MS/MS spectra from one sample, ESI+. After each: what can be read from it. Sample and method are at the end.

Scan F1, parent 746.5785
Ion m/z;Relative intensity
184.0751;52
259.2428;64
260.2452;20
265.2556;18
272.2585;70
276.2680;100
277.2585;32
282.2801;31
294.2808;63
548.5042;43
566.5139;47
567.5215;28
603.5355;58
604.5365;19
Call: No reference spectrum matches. No formula scored well. It comes off at 8.1 min.

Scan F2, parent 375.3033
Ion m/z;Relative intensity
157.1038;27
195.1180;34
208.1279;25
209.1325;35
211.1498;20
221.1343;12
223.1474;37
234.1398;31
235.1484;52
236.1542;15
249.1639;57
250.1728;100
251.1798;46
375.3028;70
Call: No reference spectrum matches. Ranked ion formulas (unconfirmed): C28H39+ (77% of fragment height); C20H43N2O2S+ (75% of fragment height). Assuming C28H39+: fragments: 251.1798 C19H23+, 249.1639 C19H21+, 235.1484 C18H19+, 221.1343 C17H17+, 211.1498 C16H19+, 209.1325 C16H17+, 195.1180 C15H15+. It comes off at 8.0 min.

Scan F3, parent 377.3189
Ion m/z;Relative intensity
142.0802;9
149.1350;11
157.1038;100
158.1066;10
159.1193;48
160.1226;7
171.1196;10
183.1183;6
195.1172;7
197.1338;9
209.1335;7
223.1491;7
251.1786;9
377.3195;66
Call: Ion formula probably C28H41+. This ion alone may not settle the call. Much of the strong signal is not assigned to this ion. It comes off at 8.1 min.

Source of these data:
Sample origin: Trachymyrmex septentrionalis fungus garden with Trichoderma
Instrument: impact
Material: fungus garden
Extract: dichloromethane-methanol 2:1
Data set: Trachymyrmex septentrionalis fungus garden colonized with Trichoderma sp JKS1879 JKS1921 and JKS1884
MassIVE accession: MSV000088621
